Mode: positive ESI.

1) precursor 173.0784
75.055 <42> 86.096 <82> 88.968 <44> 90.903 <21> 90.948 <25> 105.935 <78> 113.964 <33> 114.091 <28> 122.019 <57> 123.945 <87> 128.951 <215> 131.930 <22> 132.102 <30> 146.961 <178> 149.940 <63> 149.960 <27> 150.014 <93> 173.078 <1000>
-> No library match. Formula: undetermined. RT = 0.4 min

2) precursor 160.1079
86.060 <55> [C4H8NO+ (loss of C2H6N2O)] 90.948 <78> 100.076 <102> [C5H10NO+ (loss of CH4N2O)] 101.060 <1000> [C5H9O2+ (loss of CH5N3)] 113.964 <622> 116.047 <261> 118.086 <91> [C5H12NO2+ (loss of CH2N2)] 128.082 <51> [C5H10N3O+ (loss of CH4O)] 131.974 <219> 141.958 <46> 160.108 <726> [C6H14N3O2+ (precursor)]
-> Likely formula C6H13N3O2 ([M+H]+, ion C6H14N3O2+). This scan alone may not settle the call. RT = 0.5 min.
Structure candidates for C6H13N3O2 [M+H]+, most likely first: delta-guanidinovaleric acid, N=C(N)NCCCCC(=O)O 40% | not listed 60%

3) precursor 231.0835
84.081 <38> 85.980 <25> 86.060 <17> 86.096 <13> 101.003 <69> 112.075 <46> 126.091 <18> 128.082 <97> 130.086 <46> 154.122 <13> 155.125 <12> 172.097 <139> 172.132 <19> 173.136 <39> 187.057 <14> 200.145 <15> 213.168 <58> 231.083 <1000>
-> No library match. Formula: undetermined. Small ions: 128.082 C5H10N3O+, 112.075 C6H10NO+, 86.060 C4H8NO+, 84.081 C5H10N+. RT = 0.5 min

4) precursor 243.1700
87.055 <120> [C3H7N2O+ (loss of C9H16O2)] 98.096 <41> [C6H12N+ (loss of C6H11NO3)] 99.044 <31> [C5H7O2+ (loss of C7H16N2O)] 99.080 <49> [C6H11O+ (loss of C6H12N2O2)] 100.075 <19> [C5H10NO+ (loss of C7H13NO2)] 110.060 <18> [C6H8NO+ (loss of C6H15NO2)] 117.054 <70> [C5H9O3+ (loss of C7H14N2)] 127.050 <369> [C5H7N2O2+ (loss of C7H16O)] 127.086 <37> [C6H11N2O+ (loss of C6H12O2)] 145.097 <271> [C6H13N2O2+ (loss of C6H10O)] 167.118 <17> [C9H15N2O+ (loss of C3H8O2)] 168.101 <16> [C9H14NO2+ (loss of C3H9NO)] 185.128 <192> [C9H17N2O2+ (loss of C3H6O)] 197.164 <27> [C11H21N2O+ (loss of CH2O2)] 225.159 <211> [C12H21N2O2+ (loss of H2O)] 243.170 <1000> [C12H23N2O3+ (precursor)]
-> Likely formula C12H22N2O3 ([M+H]+, ion C12H23N2O3+). RT = 0.5 min

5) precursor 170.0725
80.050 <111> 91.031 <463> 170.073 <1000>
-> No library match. Ranked ion formulas (unconfirmed): C9H13ClN+ 0.26. Small ions: 80.050 C5H6N+. RT = 0.6 min

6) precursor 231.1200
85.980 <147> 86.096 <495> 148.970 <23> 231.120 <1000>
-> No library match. Formula: undetermined. Small ions: 86.096 C5H12N+. RT = 0.6 min

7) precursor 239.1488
89.060 <1000> [C4H9O2+ (piece *CCOCCO)] 123.117 <43> [C9H15+ (loss of CH8O6)] 133.086 <429> [C6H13O3+ (piece *CCOCCOCCO)] 151.096 <41> [C6H15O4+ (piece *OCCOCCOCCO)] 166.122 <121> 177.112 <61> [C8H17O4+ (piece *CCOCCOCCOCCO)] 222.184 <59> 239.150 <79> [C10H23O6+ (precursor)]
-> Likely pentaethylene glycol, OCCOCCOCCOCCOCCO (C10H22O6, [M+H]+). Likely class: Organooxygen compounds. RT = 0.7 min.
Structure candidates for C10H22O6 [M+H]+, most likely first: pentaethylene glycol, OCCOCCOCCOCCOCCO 87% | not listed 13%

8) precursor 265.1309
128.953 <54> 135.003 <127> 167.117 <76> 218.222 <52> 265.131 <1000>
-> The ion is C12H22KN2O2+. This ion alone may not settle the call. RT = 1.2 min

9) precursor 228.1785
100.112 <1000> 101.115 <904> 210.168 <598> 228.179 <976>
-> The ion is C12H23N2O2+. What was isolated is the M+1 isotope of that ion. RT = 1.2 min

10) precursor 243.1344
84.044 <573> [C4H6NO+ (loss of C7H13NO3)] 86.096 <1000> [C5H12N+ (loss of C6H7NO4)] 129.066 <62> [C5H9N2O2+ (loss of C6H10O2)] 132.102 <646> [C6H14NO2+ (loss of C5H5NO2)] 141.066 <50> [C6H9N2O2+ (loss of C5H10O2)] 197.128 <559> [C10H17N2O2+ (loss of CH2O2)] 243.135 <172> [C11H19N2O4+ (precursor)]
-> Likely formula C11H18N2O4 ([M+H]+, ion C11H19N2O4+). Likely class: Carboxylic acids and derivatives. RT = 2.2 min.
Structure candidates for C11H18N2O4 [M+H]+, most likely first: 3-(5-butan-2-yl-3,6-dioxopiperazin-2-yl)propanoic acid, CCC(C)C1NC(=O)C(CCC(=O)O)NC1=O 7% | PyroglutamylIsoleucine, CCC(C)C(NC(=O)C1CCC(=O)N1)C(=O)O 6% | Pyroglutamylleucine, CC(C)CC(NC(=O)C1CCC(=O)N1)C(=O)O 5% | not listed 82%

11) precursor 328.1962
89.060 <1000> [C4H9O2+ (piece *CCOCCO)] 133.086 <692> [C6H13O3+ (piece *CCOCCOCCO)] 169.133 <53> 177.112 <201> [C8H17O4+ (piece *CCOCCOCCOCCO)] 183.113 <48> 195.122 <48> [C8H19O5+ (loss of C5H11NO3)] 205.106 <59> 239.148 <59> [C10H23O6+ (loss of C3H7NO2)] 283.175 <610> [C12H27O7+ (loss of CH3NO)] 311.170 <109> [C13H27O8+ (loss of NH3)]
-> Likely O=COCCOCCOCCOCCOCCOCCO (C13H26O8, [M+NH4]+). Likely class: Carboxylic acids and derivatives. RT = 2.3 min.
Structure candidates for C13H26O8 [M+NH4]+, most likely first: O=COCCOCCOCCOCCOCCOCCO 73% | not listed 27%

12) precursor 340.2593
96.081 <199> [C6H10N+] 113.107 <80> [C6H13N2+] 114.091 <215> [C6H12NO+] 209.165 <507> [C12H21N2O+ (loss of C6H13NO2)] 226.191 <46> [C12H24N3O+ (loss of C6H10O2)] 227.175 <203> [C12H23N2O2+ (loss of C6H11NO)] 322.248 <1000> [C18H32N3O2+ (loss of H2O)] 340.259 <923> [C18H34N3O3+ (precursor)]
-> Likely O=C1CCCCCNC(=O)CCCCCNC(=O)CCCCCN1 (C18H33N3O3, [M+H]+). Likely class: Lactams. RT = 2.3 min.
Structure candidates for C18H33N3O3 [M+H]+, most likely first: O=C1CCCCCNC(=O)CCCCCNC(=O)CCCCCN1 75% | not listed 25%

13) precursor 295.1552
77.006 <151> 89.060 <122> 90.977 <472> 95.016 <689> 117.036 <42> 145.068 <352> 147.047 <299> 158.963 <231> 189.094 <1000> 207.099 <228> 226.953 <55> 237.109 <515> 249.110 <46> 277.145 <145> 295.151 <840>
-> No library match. Formula: undetermined. Precursor loses H2O to 277.145. Small ions: 89.060 C4H9O2+. RT = 2.3 min

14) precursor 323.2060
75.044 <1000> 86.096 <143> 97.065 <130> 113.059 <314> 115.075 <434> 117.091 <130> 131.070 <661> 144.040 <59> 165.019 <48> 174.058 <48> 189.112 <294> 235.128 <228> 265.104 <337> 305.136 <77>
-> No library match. Formula: undetermined. Small ions: 131.070 C6H11O3+, 117.091 C6H13O2+, 115.075 C6H11O2+, 113.059 C6H9O2+, 97.065 C6H9O+, 86.096 C5H12N+, 75.044 C3H7O2+. RT = 2.6 min

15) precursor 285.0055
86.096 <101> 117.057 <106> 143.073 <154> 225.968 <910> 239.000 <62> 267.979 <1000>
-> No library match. Formula: undetermined. Precursor loses NH3 to 267.979. RT = 2.6 min

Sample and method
Source: Tunicata
MS platform: Q Exactive
Preparation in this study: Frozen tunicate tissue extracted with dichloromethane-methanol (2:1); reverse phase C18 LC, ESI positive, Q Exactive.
Strain: Didemnum sp - Orange
Method: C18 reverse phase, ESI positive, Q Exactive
Material: tunicate tissue
Extract: dichloromethane-methanol (2:1)
Project: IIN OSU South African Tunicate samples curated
